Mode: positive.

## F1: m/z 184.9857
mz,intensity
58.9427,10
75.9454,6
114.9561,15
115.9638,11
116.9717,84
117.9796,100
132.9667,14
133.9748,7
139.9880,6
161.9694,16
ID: Likely inorganic or metal-containing ion. (p = 0.80). Retention 3.8 min.

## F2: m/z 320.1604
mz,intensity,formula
70.0651,100,C4H8N+
86.0960,2,
120.0806,4,C8H10N+
127.0865,42,C6H11N2O+
146.1183,2,
155.0813,30,C7H11N2O2+
248.9026,2,
263.1387,9,C14H19N2O3+
303.1306,2,
320.1603,4,C16H22N3O4+ (precursor)
ID: [M+H]+ of C16H21N3O4; probably Gly-Pro-Phe, NCC(=O)N1CCCC1C(=O)NC(Cc1ccccc1)C(=O)O or a near isomer. Class: Polypeptides. (p = 0.78). Retention 3.7 min.
Chance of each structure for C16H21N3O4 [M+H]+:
  Gly-Pro-Phe, NCC(=O)N1CCCC1C(=O)NC(Cc1ccccc1)C(=O)O, p=0.78
  other, p=0.22

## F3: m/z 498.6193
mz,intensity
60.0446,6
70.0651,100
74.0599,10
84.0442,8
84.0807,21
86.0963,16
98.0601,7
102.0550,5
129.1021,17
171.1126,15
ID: Fragments with one fitting formula: 171.1126 C8H15N2O2+, 129.1021 C6H13N2O+, 102.0550 C4H8NO2+, 98.0601 C5H8NO+, 86.0963 C5H12N+, 84.0807 C5H10N+, 84.0442 C4H6NO+, 74.0599 C3H8NO+, 70.0651 C4H8N+, 60.0446 C2H6NO+. Often a marker: 86.0963 (leucine or isoleucine immonium), 84.0807 (lysine or pipecolate immonium), 70.0651 (proline immonium); isomers are possible. Retention 3.5 min.

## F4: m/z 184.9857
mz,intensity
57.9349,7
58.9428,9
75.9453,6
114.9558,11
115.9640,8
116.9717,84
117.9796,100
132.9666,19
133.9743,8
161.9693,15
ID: Likely inorganic or metal-containing ion. (p = 0.80). Retention 3.3 min.

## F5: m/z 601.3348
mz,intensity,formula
70.0650,100,C4H8N+
84.0809,11,C5H10N+
98.0600,37,C5H8NO+
116.0705,13,C5H10NO2+
126.0550,27,C6H8NO2+
195.1129,13,C10H15N2O2+
213.1232,31,C10H17N2O3+
310.1759,12,C15H24N3O4+
407.2277,44,C20H31N4O5+
601.3331,20,C30H45N6O7+ (precursor)
ID: [M+H]+ of C30H44N6O7; probably O=C(O)C1CCCN1C(=O)C1CCCN1C(=O)C1CCCN1C(=O)C1CCCN1C(=O)C1CCCN1C(=O)C1CCCN1 or a near isomer. (p = 0.74). Retention 3.4 min.
Chance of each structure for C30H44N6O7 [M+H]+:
  O=C(O)C1CCCN1C(=O)C1CCCN1C(=O)C1CCCN1C(=O)C1CCCN1C(=O)C1CCCN1C(=O)C1CCCN1, p=0.74
  other, p=0.26

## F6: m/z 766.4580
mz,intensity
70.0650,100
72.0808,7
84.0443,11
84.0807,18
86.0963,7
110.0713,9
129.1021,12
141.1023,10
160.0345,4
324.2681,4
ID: Fragments with one fitting formula: 141.1023 C7H13N2O+, 129.1021 C6H13N2O+, 110.0713 C5H8N3+, 86.0963 C5H12N+, 84.0807 C5H10N+, 84.0443 C4H6NO+, 72.0808 C4H10N+, 70.0650 C4H8N+. Often a marker: 84.0807 (lysine or pipecolate immonium), 70.0650 (proline immonium); isomers are possible. Retention 3.6 min.

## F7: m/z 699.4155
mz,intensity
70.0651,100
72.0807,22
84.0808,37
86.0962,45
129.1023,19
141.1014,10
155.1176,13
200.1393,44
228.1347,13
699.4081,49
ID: Fragments with one fitting formula: 155.1176 C8H15N2O+, 129.1023 C6H13N2O+, 86.0962 C5H12N+, 84.0808 C5H10N+, 72.0807 C4H10N+, 70.0651 C4H8N+. Often a marker: 86.0962 (leucine or isoleucine immonium), 84.0808 (lysine or pipecolate immonium), 70.0651 (proline immonium); isomers are possible. Retention 3.4 min.

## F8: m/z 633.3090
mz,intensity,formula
70.0650,29,C4H8N+
84.0444,10,C4H6NO+
86.0963,100,C5H12N+
88.0392,19,C3H6NO2+
143.1180,16,C7H15N2O+
199.0713,50,C8H11N2O4+
256.0919,29,C10H14N3O5+
274.1028,19,C10H16N3O6+
359.1911,17,
387.1873,23,C16H27N4O7+
ID: Ion formula probably C26H45N6O12+. (p = 0.59). Retention 3.9 min.

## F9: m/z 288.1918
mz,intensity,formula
55.0544,6,C4H7+
72.0807,100,C4H10N+
89.1242,4,
89.9704,3,
118.0861,7,C5H12NO2+
126.8899,3,
143.1178,68,C7H15N2O+
151.1599,3,
171.1127,41,C8H15N2O2+
217.8539,3,
ID: [M+H]+ of C13H25N3O4; probably Ala-Val-Val, CC(N)C(=O)NC(C(=O)NC(C(=O)O)C(C)C)C(C)C or a near isomer. (p = 0.71). Retention 3.2 min.
Chance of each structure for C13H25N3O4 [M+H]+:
  Ala-Val-Val, CC(N)C(=O)NC(C(=O)NC(C(=O)O)C(C)C)C(C)C, p=0.71
  other, p=0.29

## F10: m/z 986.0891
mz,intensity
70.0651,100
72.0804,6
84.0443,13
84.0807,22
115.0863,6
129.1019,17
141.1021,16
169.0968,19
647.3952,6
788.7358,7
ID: Fragments with one fitting formula: 169.0968 C8H13N2O2+, 141.1021 C7H13N2O+, 129.1019 C6H13N2O+, 115.0863 C5H11N2O+, 84.0807 C5H10N+, 84.0443 C4H6NO+, 72.0804 C4H10N+, 70.0651 C4H8N+. Often a marker: 84.0807 (lysine or pipecolate immonium), 70.0651 (proline immonium); isomers are possible. Retention 3.7 min.

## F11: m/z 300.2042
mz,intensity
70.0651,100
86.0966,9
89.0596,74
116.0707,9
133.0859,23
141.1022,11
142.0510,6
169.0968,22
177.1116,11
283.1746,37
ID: Fragments with one fitting formula: 169.0968 C8H13N2O2+, 141.1022 C7H13N2O+, 89.0596 C4H9O2+, 86.0966 C5H12N+, 70.0651 C4H8N+. Often a marker: 89.0596 (polyethylene glycol unit), 70.0651 (proline immonium); isomers are possible. Retention 3.5 min.

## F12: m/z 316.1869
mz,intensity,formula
69.0699,8,C5H9+
70.0651,100,C4H8N+
86.0962,10,C5H12N+
121.1011,12,C9H13+
139.1115,12,C9H15O+
157.0971,20,C7H13N2O2+
185.0916,13,C8H13N2O3+
203.1279,19,C10H19O4+
229.1540,16,C11H21N2O3+
316.1856,12,C14H26N3O5+ (precursor)
ID: Tentatively Ser-Pro-Ile, CCC(C)C(NC(=O)C1CCCN1C(=O)C(N)CO)C(=O)O or a related isomer (C14H25N3O5, [M+H]+). (p = 0.51). Retention 3.4 min.
Chance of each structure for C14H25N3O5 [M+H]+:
  Ser-Pro-Ile, CCC(C)C(NC(=O)C1CCCN1C(=O)C(N)CO)C(=O)O, p=0.12
  Ser-Pro-Leu, CC(C)CC(NC(=O)C1CCCN1C(=O)C(N)CO)C(=O)O, p=0.05
  other, p=0.83

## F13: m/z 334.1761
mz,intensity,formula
50.9659,1,
62.9870,1,
70.0651,100,C4H8N+
120.0807,6,C8H10N+
141.1020,18,C7H13N2O+
166.0859,4,C9H12NO2+
169.0968,21,C8H13N2O2+
263.1386,29,C14H19N2O3+
334.1757,10,C17H24N3O4+ (precursor)
ID: [M+H]+ of C17H23N3O4; probably Ala-Pro-Phe, CC(N)C(=O)N1CCCC1C(=O)NC(Cc1ccccc1)C(=O)O or a near isomer. Class: Polypeptides. (p = 0.73). Retention 3.7 min.
Chance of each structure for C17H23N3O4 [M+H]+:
  Ala-Pro-Phe, CC(N)C(=O)N1CCCC1C(=O)NC(Cc1ccccc1)C(=O)O, p=0.73
  other, p=0.27

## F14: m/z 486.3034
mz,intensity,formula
70.0651,100,C4H8N+
98.0603,7,C5H8NO+
112.0867,26,C5H10N3+
140.0824,6,C6H10N3O+
157.1087,9,C6H13N4O+
237.1325,5,C10H21O6+
254.1600,6,
356.1933,5,C15H26N5O5+
373.2205,6,
486.3024,77,C21H40N7O6+ (precursor)
ID: Ion C21H40N7O6+, likely [M+H]+ of C21H39N7O6; structure open. (p = 0.87). Retention 3.2 min.
Chance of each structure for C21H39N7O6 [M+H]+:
  CCC(C)C(NC(=O)C(NC(=O)C1CCCN1C(=O)C(N)CCCNC(=N)N)C(C)O)C(=O)O (in silico), p=0.09
  CC(C)CC(NC(=O)C(NC(=O)C1CCCN1C(=O)C(N)CCCNC(=N)N)C(C)O)C(=O)O (in silico), p=0.07
  other, p=0.84

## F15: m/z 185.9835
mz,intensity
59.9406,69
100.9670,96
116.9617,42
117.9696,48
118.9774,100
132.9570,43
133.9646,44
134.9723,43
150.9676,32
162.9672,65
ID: Likely inorganic or metal-containing ion. (p = 0.80). Retention 3.5 min.

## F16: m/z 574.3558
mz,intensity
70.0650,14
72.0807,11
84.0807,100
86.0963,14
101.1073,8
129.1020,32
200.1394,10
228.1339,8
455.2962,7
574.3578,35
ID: Fragments with one fitting formula: 129.1020 C6H13N2O+, 101.1073 C5H13N2+, 86.0963 C5H12N+, 84.0807 C5H10N+, 72.0807 C4H10N+, 70.0650 C4H8N+. Often a marker: 84.0807 (lysine or pipecolate immonium); isomers are possible. Retention 3.0 min.

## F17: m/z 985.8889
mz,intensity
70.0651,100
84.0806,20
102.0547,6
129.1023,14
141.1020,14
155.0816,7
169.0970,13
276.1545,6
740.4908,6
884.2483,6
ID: Fragments with one fitting formula: 169.0970 C8H13N2O2+, 155.0816 C7H11N2O2+, 141.1020 C7H13N2O+, 129.1023 C6H13N2O+, 102.0547 C4H8NO2+, 84.0806 C5H10N+, 70.0651 C4H8N+. Often a marker: 84.0806 (lysine or pipecolate immonium), 70.0651 (proline immonium); isomers are possible. Retention 3.7 min.

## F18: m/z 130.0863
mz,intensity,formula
57.0700,8,C4H9+
67.0542,9,C5H7+
74.0236,65,C2H4NO2+
84.0443,78,C4H6NO+
84.0806,60,C5H10N+
85.0646,15,C5H9O+
88.0753,8,C4H10NO+
88.1120,100,
102.0916,11,C5H12NO+
130.0860,40,C6H12NO2+ (precursor)
ID: Ion formula C6H12NO2+; adduct and structure open. Class: Carboxylic acids and derivatives. (p = 1.00). Retention 2.9 min.
Chance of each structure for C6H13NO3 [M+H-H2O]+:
  Hydroxyisoleucine, CC(O)C(C)C(N)C(=O)O, p=0.10
  2-amino-4-hydroxyhexanoic acid, CCC(O)CC(N)C(=O)O, p=0.05
  other, p=0.85

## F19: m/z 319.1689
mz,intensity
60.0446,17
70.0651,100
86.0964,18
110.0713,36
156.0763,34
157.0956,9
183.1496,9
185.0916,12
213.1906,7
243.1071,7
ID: Ion formula probably C13H24N3O6+. The selected precursor is its M+1 isotope peak. (p = 0.64). Retention 3.2 min.

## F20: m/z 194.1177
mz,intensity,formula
58.0655,22,C3H8N+
59.0493,58,C3H7O+
60.0529,12,
72.0443,100,C3H6NO+
107.0493,20,C7H7O+
132.0477,36,
135.0440,83,C8H7O2+
149.0596,8,C9H9O2+
168.8467,8,
194.1172,79,C11H16NO2+ (precursor)
ID: Ion formula probably C11H16NO2+. (p = 0.76). Retention 3.9 min.

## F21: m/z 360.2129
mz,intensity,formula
55.0544,10,C4H7+
70.0650,20,C4H8N+
72.0807,100,C4H10N+
84.0443,17,C4H6NO+
86.0963,56,C5H12N+
102.0549,17,C4H8NO2+
197.1286,9,C10H17N2O2+
201.1234,31,C9H17N2O3+
229.1181,36,C10H17N2O4+
243.1332,25,C11H19N2O4+
ID: Ion C16H30N3O6+, likely [M+H]+ of C16H29N3O6; structure open. (p = 0.97). Retention 3.7 min.
Chance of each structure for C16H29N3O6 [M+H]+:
  Val-Glu-Ile, CCC(C)C(NC(=O)C(CCC(=O)O)NC(=O)C(N)C(C)C)C(=O)O, p=0.07
  Glu-Val-Ile, CCC(C)C(NC(=O)C(NC(=O)C(N)CCC(=O)O)C(C)C)C(=O)O, p=0.03
  other, p=0.90

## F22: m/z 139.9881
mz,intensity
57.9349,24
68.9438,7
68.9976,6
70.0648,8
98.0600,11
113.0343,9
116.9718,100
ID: No annotation. Retention 3.5 min.

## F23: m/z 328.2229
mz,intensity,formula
70.0651,100,C4H8N+
72.0807,9,C4H10N+
86.0962,13,C5H12N+
91.0686,5,
169.1333,7,C9H17N2O+
183.1489,6,C10H19N2O+
197.1279,6,C10H17N2O2+
215.1387,30,C10H19N2O3+
229.1546,11,C11H21N2O3+
328.2221,15,C16H30N3O4+ (precursor)
ID: Tentatively CCC(C)C(NC(=O)C1CCCN1C(=O)C(N)C(C)C)C(=O)O or a related isomer (C16H29N3O4, [M+H]+). (p = 0.52). Retention 3.8 min.
Chance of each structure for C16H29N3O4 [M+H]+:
  Ile-Pro-Val, CCC(C)C(N)C(=O)N1CCCC1C(=O)NC(C(=O)O)C(C)C, p=0.28
  Leu-Pro-Val, CC(C)CC(N)C(=O)N1CCCC1C(=O)NC(C(=O)O)C(C)C, p=0.10
  CCC(C)C(NC(=O)C1CCCN1C(=O)C(N)C(C)C)C(=O)O, p=0.03
  other, p=0.59

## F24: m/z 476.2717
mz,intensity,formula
60.0445,10,C2H6NO+
86.0963,100,C5H12N+
143.1178,38,C7H15N2O+
171.1126,17,C8H15N2O2+
173.1283,24,C8H17N2O2+
201.1233,13,C9H17N2O3+
240.1339,18,C11H18N3O3+
258.1445,13,C11H20N3O4+
325.2218,9,
353.2166,13,
ID: Ion C20H38N5O8+, likely [M+H]+ of C20H37N5O8; structure open. (p = 0.86). Retention 3.9 min.

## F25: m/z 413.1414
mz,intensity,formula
70.0650,8,C4H8N+
119.0352,3,
120.0655,8,C4H10NO3+ from *NC(C(=O)O)C(C)O
136.0616,100,C5H6N5+ protonated adenine
137.0455,2,
162.0408,66,C6H4N5O+
281.0692,4,
281.0987,52,C10H13N6O4+ from *n1cnc2c(NC(=O)NC(C(=O)O)C(C)O)ncnc21
341.3676,2,
394.7678,2,
ID: Likely N6-Threonylcarbamoyladenosine, CC(O)C(NC(=O)Nc1ncnc2c1ncn2C1OC(CO)C(O)C1O)C(=O)O (C15H20N6O8, [M+H]+). (p = 0.76). Retention 3.3 min.
Chance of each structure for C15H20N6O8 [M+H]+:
  N6-Threonylcarbamoyladenosine, CC(O)C(NC(=O)Nc1ncnc2c1ncn2C1OC(CO)C(O)C1O)C(=O)O, p=0.76
  other, p=0.24

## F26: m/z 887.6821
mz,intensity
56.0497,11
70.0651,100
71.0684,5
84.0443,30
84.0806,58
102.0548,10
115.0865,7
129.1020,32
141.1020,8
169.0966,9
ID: Fragments with one fitting formula: 141.1020 C7H13N2O+, 129.1020 C6H13N2O+, 115.0865 C5H11N2O+, 102.0548 C4H8NO2+, 84.0806 C5H10N+, 84.0443 C4H6NO+, 70.0651 C4H8N+, 56.0497 C3H6N+. Often a marker: 84.0806 (lysine or pipecolate immonium), 84.0443 (glutamate or glutamine fragment), 70.0651 (proline immonium); isomers are possible. Retention 3.8 min.

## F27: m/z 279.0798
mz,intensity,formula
86.0059,50,C3H4NS+
100.0216,12,C4H6NS+
132.0113,69,C4H6NO2S+ from *C1NC(C(=O)O)CS1
134.0596,11,C8H8NO+ from *c1c[nH]c2ccc(O)cc12
146.0602,11,C9H8NO+ from *Cc1c[nH]c2ccc(O)cc12
148.0755,100,C9H10NO+ from *Cc1c[nH]c2ccc(O)cc12
149.0232,73,C8H5O3+
190.0320,35,C10H8NOS+
192.0478,8,C10H10NOS+
279.0809,8,C13H15N2O3S+ (precursor)
ID: Likely O=C(O)C1CSC(Cc2c[nH]c3ccc(O)cc23)N1 (C13H14N2O3S, [M+H]+). (p = 0.72). Retention 3.0 min.
Chance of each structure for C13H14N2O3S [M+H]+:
  O=C(O)C1CSC(Cc2c[nH]c3ccc(O)cc23)N1, p=0.72
  other, p=0.28

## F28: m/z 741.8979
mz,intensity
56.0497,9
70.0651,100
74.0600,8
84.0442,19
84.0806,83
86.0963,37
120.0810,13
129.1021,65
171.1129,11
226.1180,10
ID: Fragments with one fitting formula: 171.1129 C8H15N2O2+, 129.1021 C6H13N2O+, 120.0810 C8H10N+, 86.0963 C5H12N+, 84.0806 C5H10N+, 84.0442 C4H6NO+, 74.0600 C3H8NO+, 70.0651 C4H8N+, 56.0497 C3H6N+. Often a marker: 86.0963 (leucine or isoleucine immonium), 84.0806 (lysine or pipecolate immonium), 84.0442 (glutamate or glutamine fragment); isomers are possible. Retention 3.6 min.

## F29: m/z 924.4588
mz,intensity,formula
56.0496,7,C3H6N+
70.0651,100,C4H8N+
84.0443,27,C4H6NO+
84.0807,57,C5H10N+
101.0711,5,C4H9N2O+
102.0548,9,C4H8NO2+
115.0862,8,C5H11N2O+
129.1021,30,C6H13N2O+
141.1016,7,C7H13N2O+
169.0975,6,C8H13N2O2+
ID: Ion formula probably C38H76N3O18P2+. Another ion of the same compound would help confirm this. (p = 0.65). Retention 3.8 min.

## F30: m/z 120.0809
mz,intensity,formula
56.5958,5,
71.6513,6,
82.3170,6,
90.3910,6,
103.0541,41,C8H7+
120.0806,100,C8H10N+ (precursor)
ID: Ion formula C8H10N+; adduct and structure open. This scan alone may not settle the call. (p = 0.97). Retention 3.9 min.

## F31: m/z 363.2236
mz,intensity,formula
55.0544,5,C4H7+
60.0446,7,C2H6NO+
70.0651,4,C4H8N+
72.0807,100,C4H10N+
91.0627,4,
189.1232,14,C8H17N2O3+
211.1077,23,
229.1173,9,C10H17N2O4+
300.1533,4,
328.9594,3,
ID: Ion formula probably C15H31N4O6+. Another ion of the same compound would help confirm this. (p = 0.73). Retention 3.0 min.

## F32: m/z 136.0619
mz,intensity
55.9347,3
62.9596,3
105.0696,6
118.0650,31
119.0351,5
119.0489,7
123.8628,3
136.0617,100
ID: Ion formula probably C5H6N5+. Retention 3.0 min.

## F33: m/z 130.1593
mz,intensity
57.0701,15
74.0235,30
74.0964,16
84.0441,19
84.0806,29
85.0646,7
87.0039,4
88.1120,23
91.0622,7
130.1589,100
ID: Ion formula C8H20N+; adduct and structure open. Retention 3.4 min.

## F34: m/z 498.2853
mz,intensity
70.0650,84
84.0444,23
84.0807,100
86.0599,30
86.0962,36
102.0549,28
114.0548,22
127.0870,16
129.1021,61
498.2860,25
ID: Formula candidates: C30H36N5O2+ (score 0.13, explains 90%). Fragments with one fitting formula: 129.1021 C6H13N2O+, 127.0870 C6H11N2O+, 114.0548 C5H8NO2+, 102.0549 C4H8NO2+, 86.0962 C5H12N+, 86.0599 C4H8NO+, 84.0807 C5H10N+, 84.0444 C4H6NO+, 70.0650 C4H8N+. Often a marker: 86.0962 (leucine or isoleucine immonium), 84.0807 (lysine or pipecolate immonium), 84.0444 (glutamate or glutamine fragment); isomers are possible. Retention 3.5 min.

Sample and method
Species: Mus musculus
Instrument: Q Exactive
Extract: 70% methanol
Material: feces
Genotype: wild type
Project: BAAT knockout mouse metabolome
